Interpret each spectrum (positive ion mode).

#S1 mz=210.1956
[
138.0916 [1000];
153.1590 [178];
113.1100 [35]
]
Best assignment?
The ion is C12H24N3+. A better scan would help confirm this. Some main peaks are unassigned, so the spectrum may be mixed. Observed at 4646 s.

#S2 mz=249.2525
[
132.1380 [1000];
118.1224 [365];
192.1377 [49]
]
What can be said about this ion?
Small ions: 132.1380 C7H18NO+, 118.1224 C6H16NO+. Observed at 4661 s.

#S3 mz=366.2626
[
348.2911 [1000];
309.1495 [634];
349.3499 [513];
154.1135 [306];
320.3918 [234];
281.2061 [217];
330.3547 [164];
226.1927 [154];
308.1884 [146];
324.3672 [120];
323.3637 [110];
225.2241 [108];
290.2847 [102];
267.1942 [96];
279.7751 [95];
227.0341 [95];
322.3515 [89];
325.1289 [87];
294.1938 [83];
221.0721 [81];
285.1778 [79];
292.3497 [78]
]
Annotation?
Best ion formula, uncertain: C21H36NO4+. Some main peaks are unassigned, so the spectrum may be mixed. Observed at 4673 s.

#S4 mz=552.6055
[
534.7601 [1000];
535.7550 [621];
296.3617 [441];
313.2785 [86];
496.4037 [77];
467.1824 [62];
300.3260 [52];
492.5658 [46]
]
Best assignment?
Reads as inorganic or metal-containing ion. A better scan would help confirm this. Observed at 4706 s.

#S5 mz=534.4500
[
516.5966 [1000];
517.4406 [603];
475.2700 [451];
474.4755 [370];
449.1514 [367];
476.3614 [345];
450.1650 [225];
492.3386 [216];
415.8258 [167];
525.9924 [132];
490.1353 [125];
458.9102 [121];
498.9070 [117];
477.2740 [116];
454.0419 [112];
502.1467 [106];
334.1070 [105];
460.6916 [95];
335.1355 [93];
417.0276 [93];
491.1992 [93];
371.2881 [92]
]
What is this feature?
Best ion formula, uncertain: C33H60NO4+. A better scan would help confirm this. Observed at 4714 s.

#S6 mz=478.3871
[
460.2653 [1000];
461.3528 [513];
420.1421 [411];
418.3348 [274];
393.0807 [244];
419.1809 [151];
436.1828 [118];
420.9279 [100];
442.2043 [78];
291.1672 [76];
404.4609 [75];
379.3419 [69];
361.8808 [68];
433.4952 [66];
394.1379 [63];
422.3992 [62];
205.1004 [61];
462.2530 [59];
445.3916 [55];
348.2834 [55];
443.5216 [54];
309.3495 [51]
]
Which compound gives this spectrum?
Best ion formula, uncertain: C29H52NO4+. Observed at 4728 s.

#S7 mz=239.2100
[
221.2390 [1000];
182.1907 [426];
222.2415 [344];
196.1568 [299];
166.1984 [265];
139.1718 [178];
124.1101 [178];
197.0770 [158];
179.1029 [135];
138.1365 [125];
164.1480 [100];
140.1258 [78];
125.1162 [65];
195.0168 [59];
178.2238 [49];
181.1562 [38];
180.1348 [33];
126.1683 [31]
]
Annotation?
The ion is C14H27N2O+. A better scan would help confirm this. Some main peaks are unassigned, so the spectrum may be mixed. Observed at 4745 s.

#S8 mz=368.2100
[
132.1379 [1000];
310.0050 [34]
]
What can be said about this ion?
Small ions: 132.1379 C7H18NO+. Observed at 4745 s.

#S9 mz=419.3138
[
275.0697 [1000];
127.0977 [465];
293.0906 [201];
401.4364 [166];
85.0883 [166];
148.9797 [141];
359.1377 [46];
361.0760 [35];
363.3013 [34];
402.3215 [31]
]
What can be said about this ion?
Best ion formula, uncertain: C26H43O4+. A better scan would help confirm this. Some main peaks are unassigned, so the spectrum may be mixed. Observed at 4761 s.

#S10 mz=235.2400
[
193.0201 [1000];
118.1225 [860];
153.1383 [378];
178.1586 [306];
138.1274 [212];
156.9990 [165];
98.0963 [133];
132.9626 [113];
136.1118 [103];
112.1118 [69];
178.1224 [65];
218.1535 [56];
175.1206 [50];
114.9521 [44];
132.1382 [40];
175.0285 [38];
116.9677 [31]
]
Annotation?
Possibly a dimer of the ion at 118.1225. Observed at 4765 s.

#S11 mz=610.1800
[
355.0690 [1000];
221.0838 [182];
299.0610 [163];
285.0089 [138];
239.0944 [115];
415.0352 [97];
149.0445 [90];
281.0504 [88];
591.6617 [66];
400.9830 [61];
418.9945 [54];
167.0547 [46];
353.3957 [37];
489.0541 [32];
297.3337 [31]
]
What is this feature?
Reads as siloxane background ion. Observed at 4777 s.

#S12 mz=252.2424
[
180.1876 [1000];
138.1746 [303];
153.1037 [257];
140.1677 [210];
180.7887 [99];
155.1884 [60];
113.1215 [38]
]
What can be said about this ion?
Likely formula C15H29N3 ([M+H]+, ion C15H30N3+). A better scan would help confirm this. Observed at 4800 s.

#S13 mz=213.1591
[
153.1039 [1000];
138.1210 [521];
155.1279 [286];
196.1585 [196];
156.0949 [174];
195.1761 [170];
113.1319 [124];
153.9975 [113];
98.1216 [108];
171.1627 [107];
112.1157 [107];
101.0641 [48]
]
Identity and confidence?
The ion is C11H21N2O2+. A better scan would help confirm this. Some main peaks are unassigned, so the spectrum may be mixed. Observed at 4812 s.

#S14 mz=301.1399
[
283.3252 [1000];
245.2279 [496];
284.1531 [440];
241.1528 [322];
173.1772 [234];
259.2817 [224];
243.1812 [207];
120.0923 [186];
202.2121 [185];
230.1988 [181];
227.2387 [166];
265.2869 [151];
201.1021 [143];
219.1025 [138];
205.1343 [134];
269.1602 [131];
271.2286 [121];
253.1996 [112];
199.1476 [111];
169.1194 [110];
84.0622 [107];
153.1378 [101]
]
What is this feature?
Small ions: 153.1378 C9H17N2+. Observed at 4817 s.

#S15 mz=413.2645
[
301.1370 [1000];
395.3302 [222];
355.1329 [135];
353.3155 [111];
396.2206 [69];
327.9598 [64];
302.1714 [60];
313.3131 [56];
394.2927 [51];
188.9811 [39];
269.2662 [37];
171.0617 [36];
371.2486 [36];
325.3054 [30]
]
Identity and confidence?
Best ion formula, uncertain: C24H38NaO4+. Observed at 4842 s.

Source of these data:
Organism: Homo sapiens
Acquired on: LTQ Orbitrap Velos
Sample metadata: treatment: mock infection; time: 48 h; method: lipidomics, positive mode, LTQ Orbitrap Velos, HSS T3 column; extract: MPLEx chloroform/methanol, organic phase; material: primary human airway epithelial cells
Project: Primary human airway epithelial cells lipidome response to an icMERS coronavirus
